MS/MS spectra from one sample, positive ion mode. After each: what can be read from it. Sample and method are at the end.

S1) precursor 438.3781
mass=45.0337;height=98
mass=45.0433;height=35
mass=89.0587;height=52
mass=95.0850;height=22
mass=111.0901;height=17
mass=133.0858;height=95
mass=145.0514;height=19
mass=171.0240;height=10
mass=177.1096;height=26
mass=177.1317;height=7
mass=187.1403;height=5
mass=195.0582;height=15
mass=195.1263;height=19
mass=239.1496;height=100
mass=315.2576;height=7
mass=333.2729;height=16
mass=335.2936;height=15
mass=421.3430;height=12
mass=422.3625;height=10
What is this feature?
By mass alone: 133.0858 C6H13O3+, 95.0850 C7H11+, 45.0337 C2H5O+. Commonly read as 133.0858 (polyethylene glycol unit), though other structures fit. RT = 118.2 min

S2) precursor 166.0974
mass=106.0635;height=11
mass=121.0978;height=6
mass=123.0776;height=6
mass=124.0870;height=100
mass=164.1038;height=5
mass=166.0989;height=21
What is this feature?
Mass differences fit C2H2O to 124.0870. By mass alone: 124.0870 C6H10N3+. Candidate ion formulas, none certain: C8H12N3O+ (46% of fragment height). RT = 117.2 min

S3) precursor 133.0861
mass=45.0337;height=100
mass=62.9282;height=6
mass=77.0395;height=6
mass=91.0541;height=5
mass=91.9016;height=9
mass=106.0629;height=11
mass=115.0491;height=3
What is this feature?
C6H13O3+; most likely C6H12O3 as [M+H]+. No structure assigned. Confidence 0.84. RT = 118.5 min.
Assigned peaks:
  45.0337 C2H5O+ loss of C4H8O2
Chance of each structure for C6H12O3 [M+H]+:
  Paraldehyde, CC1OC(C)OC(C)O1: 35%
  something else: 65%

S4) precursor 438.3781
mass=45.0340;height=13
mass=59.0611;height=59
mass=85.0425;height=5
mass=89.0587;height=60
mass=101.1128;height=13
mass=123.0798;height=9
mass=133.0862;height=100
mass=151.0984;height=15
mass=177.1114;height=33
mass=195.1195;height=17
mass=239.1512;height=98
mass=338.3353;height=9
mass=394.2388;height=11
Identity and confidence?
C23H52NO6+; most likely C23H48O6 as [M+NH4]+. No structure assigned. Confidence 0.85. RT = 117.1 min.
Assigned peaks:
  45.0340 C2H5O+
  123.0798 C8H11O+
  151.0984 C9H13NO+•
Chance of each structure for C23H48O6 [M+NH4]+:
  2-[2-[2-[2-(2-tridecoxyethoxy)ethoxy]ethoxy]ethoxy]ethanol, CCCCCCCCCCCCCOCCOCCOCCOCCOCCO: 13%
  CCCCCCCCCCCC(C)OCCOCCOCCOCCOCCO (in silico): 8%
  CCCCCCCC(CCCCC)OCCOCCOCCOCCOCCO: 3%
  something else: 76%

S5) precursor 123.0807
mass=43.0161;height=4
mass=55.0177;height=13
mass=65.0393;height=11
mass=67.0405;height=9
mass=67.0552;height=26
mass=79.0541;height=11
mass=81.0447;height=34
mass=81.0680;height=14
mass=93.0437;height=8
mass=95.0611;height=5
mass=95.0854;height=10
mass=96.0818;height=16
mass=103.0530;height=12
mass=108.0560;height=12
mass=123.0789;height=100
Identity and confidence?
Ion formula probably C8H11O+. The call may need more than this one scan. RT = 117.0 min

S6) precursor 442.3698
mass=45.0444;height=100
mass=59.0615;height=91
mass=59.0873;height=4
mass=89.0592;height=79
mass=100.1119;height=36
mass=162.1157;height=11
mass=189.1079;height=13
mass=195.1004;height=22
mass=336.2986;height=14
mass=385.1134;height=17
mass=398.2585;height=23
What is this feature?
By mass alone: 100.1119 C6H14N+, 89.0592 C4H9O2+. Commonly read as 89.0592 (polyethylene glycol unit), though other structures fit. RT = 119.0 min

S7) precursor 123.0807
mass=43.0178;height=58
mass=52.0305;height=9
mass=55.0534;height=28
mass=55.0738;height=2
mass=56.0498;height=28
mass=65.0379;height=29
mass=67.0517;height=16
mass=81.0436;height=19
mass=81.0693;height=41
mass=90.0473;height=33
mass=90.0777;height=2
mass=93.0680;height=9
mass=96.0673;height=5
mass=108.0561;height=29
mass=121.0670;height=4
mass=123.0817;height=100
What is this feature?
Ion formula probably C8H11O+. The call may need more than this one scan. Confidence 0.74. RT = 119.5 min.
Assigned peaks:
  43.0178 C2H3O+ loss of C6H8
  55.0534 C4H7+ loss of C4H4O
  65.0379 C5H5+ loss of C3H6O
  81.0693 C6H9+ loss of C2H2O
  90.0473 C7H6+•
  108.0561 C7H8O+•
  123.0817 C8H11O+ (precursor)

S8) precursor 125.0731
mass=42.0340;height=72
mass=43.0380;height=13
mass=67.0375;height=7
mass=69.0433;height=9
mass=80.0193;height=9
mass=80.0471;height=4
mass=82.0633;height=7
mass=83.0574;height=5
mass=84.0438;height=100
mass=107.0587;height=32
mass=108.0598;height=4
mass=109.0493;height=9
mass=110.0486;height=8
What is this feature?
No confident match or formula. RT = 118.3 min

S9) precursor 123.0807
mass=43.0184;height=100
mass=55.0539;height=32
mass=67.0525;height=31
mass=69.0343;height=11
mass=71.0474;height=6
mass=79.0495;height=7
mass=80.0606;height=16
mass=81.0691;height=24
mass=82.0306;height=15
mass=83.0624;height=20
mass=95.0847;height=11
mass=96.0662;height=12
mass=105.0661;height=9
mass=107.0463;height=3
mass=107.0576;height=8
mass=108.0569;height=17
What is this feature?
Ion formula probably C8H11O+. May be an in-source fragment. Confidence 0.77. RT = 118.3 min.
Assigned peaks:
  43.0184 C2H3O+ loss of C6H8
  55.0539 C4H7+ loss of C4H4O
  69.0343 C4H5O+ loss of C4H6
  81.0691 C6H9+ loss of C2H2O
  95.0847 C7H11+ loss of CO
  108.0569 C7H8O+•

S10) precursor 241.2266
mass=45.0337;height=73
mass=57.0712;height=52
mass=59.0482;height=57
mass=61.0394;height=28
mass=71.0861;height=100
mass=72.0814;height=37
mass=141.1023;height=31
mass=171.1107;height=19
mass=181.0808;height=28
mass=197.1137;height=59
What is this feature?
By mass alone: 141.1023 C7H13N2O+, 71.0861 C5H11+, 45.0337 C2H5O+. RT = 117.9 min

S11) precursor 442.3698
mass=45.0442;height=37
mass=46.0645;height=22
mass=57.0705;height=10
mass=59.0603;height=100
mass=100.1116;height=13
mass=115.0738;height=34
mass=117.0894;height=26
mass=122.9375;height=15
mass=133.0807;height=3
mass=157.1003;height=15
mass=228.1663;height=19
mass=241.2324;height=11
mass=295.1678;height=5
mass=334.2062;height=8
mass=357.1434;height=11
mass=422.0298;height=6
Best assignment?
By mass alone: 157.1003 C12H13+, 100.1116 C6H14N+, 59.0603 C2H7N2+, 46.0645 C2H8N+. RT = 120.0 min

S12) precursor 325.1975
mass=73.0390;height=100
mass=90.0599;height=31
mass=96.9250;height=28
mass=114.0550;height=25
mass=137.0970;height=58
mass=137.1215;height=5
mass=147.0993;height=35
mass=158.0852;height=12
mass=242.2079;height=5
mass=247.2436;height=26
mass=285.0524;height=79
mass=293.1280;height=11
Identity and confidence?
By mass alone: 114.0550 C5H8NO2+, 73.0390 C2H5N2O+. RT = 119.9 min

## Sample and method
Species: Homo sapiens
Acquired on: 6545 Q-TOF LC/MS
Dose: 10 uL injection
Project: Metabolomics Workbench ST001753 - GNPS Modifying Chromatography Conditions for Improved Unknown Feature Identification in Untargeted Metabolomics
